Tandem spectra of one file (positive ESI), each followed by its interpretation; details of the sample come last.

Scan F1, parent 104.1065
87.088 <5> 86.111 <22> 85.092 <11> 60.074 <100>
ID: Ion formula probably C5H14NO+. A better scan would help confirm this. Much of the strong signal is not assigned to this ion. Eluted at 113 s.

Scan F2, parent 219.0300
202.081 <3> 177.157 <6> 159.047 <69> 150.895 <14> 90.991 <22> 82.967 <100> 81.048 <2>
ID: Likely inorganic or metal-containing ion. A better scan would help confirm this. Estimated probability 0.78. Eluted at 106 s.

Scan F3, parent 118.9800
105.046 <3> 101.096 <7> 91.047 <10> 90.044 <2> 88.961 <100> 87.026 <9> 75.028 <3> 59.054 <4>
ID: Likely inorganic or metal-containing ion. A better scan would help confirm this. Estimated probability 0.78. Eluted at 18 s.

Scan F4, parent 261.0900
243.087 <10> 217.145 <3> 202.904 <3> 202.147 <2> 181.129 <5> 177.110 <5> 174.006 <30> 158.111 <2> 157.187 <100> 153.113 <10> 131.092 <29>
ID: The ion is C8H18N2NaO4S+. A better scan would help confirm this. Much of the strong signal is not assigned to this ion. Eluted at 108 s.

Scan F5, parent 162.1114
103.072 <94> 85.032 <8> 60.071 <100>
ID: Ion formula probably C7H16NO3+. A better scan would help confirm this. Much of the strong signal is not assigned to this ion. Eluted at 128 s.

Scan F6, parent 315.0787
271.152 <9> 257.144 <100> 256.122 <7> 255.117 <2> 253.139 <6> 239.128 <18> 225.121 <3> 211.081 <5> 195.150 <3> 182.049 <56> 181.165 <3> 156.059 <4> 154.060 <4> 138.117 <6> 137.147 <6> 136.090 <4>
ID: Ion formula probably C10H16N2NaO8+. A better scan would help confirm this. Much of the strong signal is not assigned to this ion. Eluted at 204 s.

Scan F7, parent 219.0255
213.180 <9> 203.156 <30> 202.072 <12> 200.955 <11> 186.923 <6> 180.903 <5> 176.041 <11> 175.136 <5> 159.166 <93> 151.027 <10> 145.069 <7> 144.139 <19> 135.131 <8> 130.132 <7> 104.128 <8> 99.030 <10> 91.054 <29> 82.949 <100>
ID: Likely inorganic or metal-containing ion. A better scan would help confirm this. Estimated probability 0.76. Eluted at 123 s.

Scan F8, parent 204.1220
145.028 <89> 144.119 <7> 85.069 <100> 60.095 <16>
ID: The ion is C9H18NO4+. A better scan would help confirm this. Much of the strong signal is not assigned to this ion. Eluted at 119 s.

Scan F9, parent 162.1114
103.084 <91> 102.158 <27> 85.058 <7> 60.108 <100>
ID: Ion formula probably C7H16NO3+. A better scan would help confirm this. Much of the strong signal is not assigned to this ion. Eluted at 112 s.

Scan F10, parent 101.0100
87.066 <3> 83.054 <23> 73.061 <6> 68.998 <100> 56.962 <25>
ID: Likely inorganic or metal-containing ion. A better scan would help confirm this. Estimated probability 0.78. Eluted at 89 s.

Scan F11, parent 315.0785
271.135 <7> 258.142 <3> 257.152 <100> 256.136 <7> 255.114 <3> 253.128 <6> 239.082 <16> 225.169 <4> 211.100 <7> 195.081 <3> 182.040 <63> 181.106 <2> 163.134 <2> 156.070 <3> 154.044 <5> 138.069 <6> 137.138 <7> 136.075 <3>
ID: Ion formula probably C10H16N2NaO8+. A better scan would help confirm this. Much of the strong signal is not assigned to this ion. Eluted at 184 s.

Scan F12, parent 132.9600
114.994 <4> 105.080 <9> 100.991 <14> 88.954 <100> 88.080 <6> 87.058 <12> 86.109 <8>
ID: Likely inorganic or metal-containing ion. A better scan would help confirm this. Estimated probability 0.78. Eluted at 8 s.

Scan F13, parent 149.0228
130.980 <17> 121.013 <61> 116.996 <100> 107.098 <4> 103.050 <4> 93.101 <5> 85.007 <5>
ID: Neutral losses: CH4O to 116.996. Ion formula probably C8H5O3+. A better scan would help confirm this. Eluted at 86 s.

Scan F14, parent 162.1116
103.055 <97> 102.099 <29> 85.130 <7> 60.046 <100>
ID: Ion formula probably C7H16NO3+. A better scan would help confirm this. Much of the strong signal is not assigned to this ion. Eluted at 113 s.

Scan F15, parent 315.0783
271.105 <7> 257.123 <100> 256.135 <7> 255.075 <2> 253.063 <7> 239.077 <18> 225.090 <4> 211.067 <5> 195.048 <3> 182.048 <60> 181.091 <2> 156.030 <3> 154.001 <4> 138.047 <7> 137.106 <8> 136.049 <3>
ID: Ion formula probably C10H16N2NaO8+. A better scan would help confirm this. Much of the strong signal is not assigned to this ion. Eluted at 155 s.

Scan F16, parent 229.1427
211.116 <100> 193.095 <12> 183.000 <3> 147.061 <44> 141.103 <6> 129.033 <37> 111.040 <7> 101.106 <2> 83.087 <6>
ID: The ion is C12H21O4+. A better scan would help confirm this. Much of the strong signal is not assigned to this ion. Eluted at 85 s.

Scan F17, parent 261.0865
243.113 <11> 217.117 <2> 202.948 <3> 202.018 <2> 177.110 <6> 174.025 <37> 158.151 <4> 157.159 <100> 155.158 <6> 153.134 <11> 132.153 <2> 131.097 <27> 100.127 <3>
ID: The ion is C8H18N2NaO4S+. A better scan would help confirm this. Much of the strong signal is not assigned to this ion. Eluted at 109 s.

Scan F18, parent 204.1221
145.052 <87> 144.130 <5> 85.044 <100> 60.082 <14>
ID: The ion is C9H18NO4+. A better scan would help confirm this. Much of the strong signal is not assigned to this ion. Eluted at 118 s.

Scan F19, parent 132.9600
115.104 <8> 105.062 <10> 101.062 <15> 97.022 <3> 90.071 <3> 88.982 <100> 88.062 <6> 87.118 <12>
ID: Likely inorganic or metal-containing ion. A better scan would help confirm this. Estimated probability 0.78. Eluted at 57 s.

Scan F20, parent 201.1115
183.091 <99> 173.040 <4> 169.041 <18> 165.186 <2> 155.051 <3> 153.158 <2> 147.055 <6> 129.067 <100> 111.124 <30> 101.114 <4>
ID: Ion formula probably C10H17O4+. A better scan would help confirm this. Much of the strong signal is not assigned to this ion. Eluted at 36 s.

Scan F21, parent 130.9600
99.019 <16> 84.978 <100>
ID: Likely inorganic or metal-containing ion. Estimated probability 0.65. Eluted at 95 s.

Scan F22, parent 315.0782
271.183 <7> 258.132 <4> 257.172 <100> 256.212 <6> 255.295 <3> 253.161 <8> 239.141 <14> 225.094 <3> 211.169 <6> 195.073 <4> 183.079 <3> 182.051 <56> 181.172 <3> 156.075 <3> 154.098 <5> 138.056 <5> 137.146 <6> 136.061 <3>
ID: The ion is C10H16N2NaO8+. A better scan would help confirm this. Much of the strong signal is not assigned to this ion. Eluted at 121 s.

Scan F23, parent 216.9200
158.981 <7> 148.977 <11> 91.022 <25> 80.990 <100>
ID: Likely inorganic or metal-containing ion. A better scan would help confirm this. Estimated probability 0.78. Eluted at 104 s.

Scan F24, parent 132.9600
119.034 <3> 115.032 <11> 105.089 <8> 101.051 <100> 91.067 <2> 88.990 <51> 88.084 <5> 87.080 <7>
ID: Likely inorganic or metal-containing ion. A better scan would help confirm this. Estimated probability 0.78. Eluted at 85 s.

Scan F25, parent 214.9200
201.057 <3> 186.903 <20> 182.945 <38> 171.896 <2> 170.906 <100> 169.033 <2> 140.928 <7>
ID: Likely inorganic or metal-containing ion. A better scan would help confirm this. Estimated probability 0.78. Eluted at 93 s.

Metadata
MS platform: LTQ Orbitrap Velos (Thermo Scientific)
Preparation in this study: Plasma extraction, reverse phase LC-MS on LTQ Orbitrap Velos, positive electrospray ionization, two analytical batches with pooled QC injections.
Run type: pooled QC
Data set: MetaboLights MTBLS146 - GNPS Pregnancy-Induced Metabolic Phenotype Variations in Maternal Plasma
